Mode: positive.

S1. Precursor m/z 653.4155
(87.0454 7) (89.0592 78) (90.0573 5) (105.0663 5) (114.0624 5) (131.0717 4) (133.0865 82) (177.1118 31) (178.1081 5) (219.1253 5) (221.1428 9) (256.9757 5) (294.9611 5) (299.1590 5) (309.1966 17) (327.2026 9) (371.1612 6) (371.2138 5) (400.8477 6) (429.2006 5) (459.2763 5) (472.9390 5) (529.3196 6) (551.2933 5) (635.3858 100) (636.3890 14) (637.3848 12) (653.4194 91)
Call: By mass alone: 133.0865 C6H13O3+, 89.0592 C4H9O2+. No formula scored well. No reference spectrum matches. Retention 184 s.

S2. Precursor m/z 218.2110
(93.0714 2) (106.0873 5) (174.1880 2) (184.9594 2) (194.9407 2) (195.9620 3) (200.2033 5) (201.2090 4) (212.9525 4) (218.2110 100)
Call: Best ion formula, uncertain: C12H28NO2+. Retention 199 s.

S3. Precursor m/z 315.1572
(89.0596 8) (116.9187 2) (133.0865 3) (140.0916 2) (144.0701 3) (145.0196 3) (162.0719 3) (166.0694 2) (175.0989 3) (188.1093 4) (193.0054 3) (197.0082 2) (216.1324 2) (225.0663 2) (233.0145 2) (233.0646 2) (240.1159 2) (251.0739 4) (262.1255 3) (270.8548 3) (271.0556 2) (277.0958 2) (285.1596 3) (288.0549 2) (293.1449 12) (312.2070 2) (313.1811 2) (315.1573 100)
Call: Best ion formula, uncertain: C19H23O4+. A better scan would help confirm this. Retention 179 s.

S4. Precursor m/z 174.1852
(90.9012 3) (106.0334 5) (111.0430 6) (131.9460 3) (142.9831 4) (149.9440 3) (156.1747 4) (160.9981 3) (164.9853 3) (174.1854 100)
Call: C10H24NO+; most likely C10H23NO as [M+H]+. No structure assigned. Retention 199 s.

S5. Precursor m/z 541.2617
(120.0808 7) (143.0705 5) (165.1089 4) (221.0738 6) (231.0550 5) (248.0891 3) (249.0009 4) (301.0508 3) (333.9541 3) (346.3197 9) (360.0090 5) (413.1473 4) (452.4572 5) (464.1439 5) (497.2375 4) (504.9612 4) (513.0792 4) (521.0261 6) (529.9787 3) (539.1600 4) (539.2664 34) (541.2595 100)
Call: By mass alone: 143.0705 C7H11O3+, 120.0808 C8H10N+. No formula scored well. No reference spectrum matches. Retention 170 s.

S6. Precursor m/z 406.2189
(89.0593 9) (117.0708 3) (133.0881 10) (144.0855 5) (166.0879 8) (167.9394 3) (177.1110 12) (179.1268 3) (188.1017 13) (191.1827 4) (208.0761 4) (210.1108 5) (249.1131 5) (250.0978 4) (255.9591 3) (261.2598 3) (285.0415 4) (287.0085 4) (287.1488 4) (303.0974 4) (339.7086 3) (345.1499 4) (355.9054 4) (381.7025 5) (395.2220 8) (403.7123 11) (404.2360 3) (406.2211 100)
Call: Best ion formula, uncertain: C20H33NNaO6+. This ion alone may not settle the call. Retention 194 s.

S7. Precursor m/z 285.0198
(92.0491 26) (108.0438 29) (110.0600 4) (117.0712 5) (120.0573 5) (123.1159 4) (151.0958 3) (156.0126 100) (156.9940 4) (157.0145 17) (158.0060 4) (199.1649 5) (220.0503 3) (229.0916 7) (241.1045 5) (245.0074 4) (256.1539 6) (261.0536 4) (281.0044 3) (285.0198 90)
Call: Ion formula C10H10ClN4O2S+; adduct and structure open. A better scan would help confirm this. Retention 170 s.

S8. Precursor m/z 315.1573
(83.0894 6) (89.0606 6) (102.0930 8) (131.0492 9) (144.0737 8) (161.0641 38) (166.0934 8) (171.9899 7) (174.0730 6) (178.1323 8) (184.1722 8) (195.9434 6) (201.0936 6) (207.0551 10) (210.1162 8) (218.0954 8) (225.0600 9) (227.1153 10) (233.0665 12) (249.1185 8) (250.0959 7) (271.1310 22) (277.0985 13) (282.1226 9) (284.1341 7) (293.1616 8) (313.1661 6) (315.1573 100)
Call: Best ion formula, uncertain: C19H23O4+. A better scan would help confirm this. Retention 178 s.

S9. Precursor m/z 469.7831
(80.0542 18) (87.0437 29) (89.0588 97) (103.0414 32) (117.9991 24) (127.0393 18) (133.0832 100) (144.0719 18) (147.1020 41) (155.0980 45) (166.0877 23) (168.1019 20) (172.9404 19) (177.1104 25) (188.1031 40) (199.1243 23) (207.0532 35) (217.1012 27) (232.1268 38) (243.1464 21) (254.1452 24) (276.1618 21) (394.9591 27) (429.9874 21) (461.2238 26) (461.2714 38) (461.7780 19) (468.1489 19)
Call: By mass alone: 147.1020 C7H15O3+, 127.0393 C6H7O3+, 89.0588 C4H9O2+, 87.0437 C4H7O2+. No formula scored well. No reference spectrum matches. Retention 204 s.

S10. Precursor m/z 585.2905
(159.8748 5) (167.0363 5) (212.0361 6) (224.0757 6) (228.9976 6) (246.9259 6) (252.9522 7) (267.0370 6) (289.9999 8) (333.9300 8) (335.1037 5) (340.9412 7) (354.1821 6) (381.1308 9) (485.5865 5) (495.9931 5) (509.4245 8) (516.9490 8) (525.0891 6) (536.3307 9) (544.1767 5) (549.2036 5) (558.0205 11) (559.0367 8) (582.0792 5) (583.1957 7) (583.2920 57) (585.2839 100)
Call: Best ion formula, uncertain: C24H50KO13+. A better scan would help confirm this. Retention 175 s.

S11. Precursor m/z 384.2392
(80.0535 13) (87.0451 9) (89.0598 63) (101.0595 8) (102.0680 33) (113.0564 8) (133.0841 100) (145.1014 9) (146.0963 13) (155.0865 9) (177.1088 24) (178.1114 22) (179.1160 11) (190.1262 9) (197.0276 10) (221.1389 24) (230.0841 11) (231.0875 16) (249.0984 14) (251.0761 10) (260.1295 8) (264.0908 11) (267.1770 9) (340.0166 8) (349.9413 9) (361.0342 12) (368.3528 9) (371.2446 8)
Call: Best ion formula, uncertain: C20H34NO6+. A better scan would help confirm this. Retention 193 s.

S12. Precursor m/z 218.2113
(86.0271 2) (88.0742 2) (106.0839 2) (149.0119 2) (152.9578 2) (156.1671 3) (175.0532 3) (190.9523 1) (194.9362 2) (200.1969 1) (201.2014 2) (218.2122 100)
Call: Best ion formula, uncertain: C12H28NO2+. Retention 200 s.

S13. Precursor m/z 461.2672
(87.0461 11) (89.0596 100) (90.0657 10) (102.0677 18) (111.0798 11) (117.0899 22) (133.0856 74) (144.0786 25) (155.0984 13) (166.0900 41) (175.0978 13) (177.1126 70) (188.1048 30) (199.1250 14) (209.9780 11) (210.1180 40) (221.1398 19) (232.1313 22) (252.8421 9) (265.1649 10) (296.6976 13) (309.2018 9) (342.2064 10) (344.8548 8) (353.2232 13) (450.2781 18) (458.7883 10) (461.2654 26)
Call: By mass alone: 89.0596 C4H9O2+. Candidate ion formulas, none certain: C22H41N2O6S+, score 0.09. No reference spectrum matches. Retention 202 s.

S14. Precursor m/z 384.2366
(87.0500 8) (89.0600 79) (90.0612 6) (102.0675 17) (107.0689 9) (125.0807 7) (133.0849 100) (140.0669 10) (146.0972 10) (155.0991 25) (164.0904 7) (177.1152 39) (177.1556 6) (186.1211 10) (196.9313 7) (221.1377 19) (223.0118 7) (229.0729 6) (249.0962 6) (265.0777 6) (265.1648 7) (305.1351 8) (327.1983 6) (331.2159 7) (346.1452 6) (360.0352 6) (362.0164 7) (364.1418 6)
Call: C20H34NO6+; most likely C20H33NO6 as [M+H]+. No structure assigned. A better scan would help confirm this. Retention 194 s.
Peak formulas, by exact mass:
265.1648 = C12H25O6+
221.1377 = C10H21O5+
177.1152 = C11H15NO+•
164.0904 = C6H14NO4+
133.0849 = C6H13O3+
89.0600 = C4H9O2+

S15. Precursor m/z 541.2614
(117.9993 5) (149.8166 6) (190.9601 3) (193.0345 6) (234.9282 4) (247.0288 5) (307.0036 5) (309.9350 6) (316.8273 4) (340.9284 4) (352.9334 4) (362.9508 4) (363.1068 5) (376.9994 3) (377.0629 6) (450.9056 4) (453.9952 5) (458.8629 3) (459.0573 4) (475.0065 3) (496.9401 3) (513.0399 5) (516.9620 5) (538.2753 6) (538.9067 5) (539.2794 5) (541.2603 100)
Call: Best ion formula, uncertain: C22H46KO12+. A better scan would help confirm this. Retention 169 s.

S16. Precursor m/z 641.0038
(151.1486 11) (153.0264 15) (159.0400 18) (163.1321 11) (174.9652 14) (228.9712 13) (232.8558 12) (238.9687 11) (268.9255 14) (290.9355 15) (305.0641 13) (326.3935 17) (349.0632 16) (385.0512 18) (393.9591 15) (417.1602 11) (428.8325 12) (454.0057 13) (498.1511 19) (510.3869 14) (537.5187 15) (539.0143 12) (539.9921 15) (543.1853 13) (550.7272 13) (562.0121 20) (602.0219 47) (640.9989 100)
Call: By mass alone: 163.1321 C8H19O3+, 151.1486 C11H19+. No formula scored well. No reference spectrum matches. Retention 185 s.

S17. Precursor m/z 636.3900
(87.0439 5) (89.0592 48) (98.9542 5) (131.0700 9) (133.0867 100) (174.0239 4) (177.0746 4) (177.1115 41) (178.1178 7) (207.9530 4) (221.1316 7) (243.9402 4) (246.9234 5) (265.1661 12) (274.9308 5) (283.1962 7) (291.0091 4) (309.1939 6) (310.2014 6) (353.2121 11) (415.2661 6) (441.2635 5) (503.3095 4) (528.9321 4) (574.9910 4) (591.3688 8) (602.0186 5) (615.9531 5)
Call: By mass alone: 89.0592 C4H9O2+, 87.0439 C4H7O2+. No formula scored well. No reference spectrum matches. Retention 183 s.

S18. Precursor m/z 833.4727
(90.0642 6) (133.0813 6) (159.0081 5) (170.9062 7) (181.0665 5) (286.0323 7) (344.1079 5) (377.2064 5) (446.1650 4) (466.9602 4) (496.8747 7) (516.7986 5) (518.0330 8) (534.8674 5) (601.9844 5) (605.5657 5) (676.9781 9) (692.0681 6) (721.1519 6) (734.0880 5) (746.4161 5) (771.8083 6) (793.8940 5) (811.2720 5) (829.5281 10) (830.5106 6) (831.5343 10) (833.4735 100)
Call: Best ion formula, uncertain: C36H74NaO19+. This ion alone may not settle the call. Retention 197 s.

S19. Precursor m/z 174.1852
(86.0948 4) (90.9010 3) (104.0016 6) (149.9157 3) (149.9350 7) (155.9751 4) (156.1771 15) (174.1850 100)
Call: Best ion formula, uncertain: C10H24NO+. Retention 201 s.

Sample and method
Source: Homo sapiens
MS platform: maXis
Study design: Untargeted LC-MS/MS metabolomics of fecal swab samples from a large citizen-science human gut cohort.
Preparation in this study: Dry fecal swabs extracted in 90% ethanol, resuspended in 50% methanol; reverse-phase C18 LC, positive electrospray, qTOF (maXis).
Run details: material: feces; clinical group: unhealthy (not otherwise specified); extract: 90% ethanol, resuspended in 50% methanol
Study: AmericanGut3K dataset
Keywords: Fecal
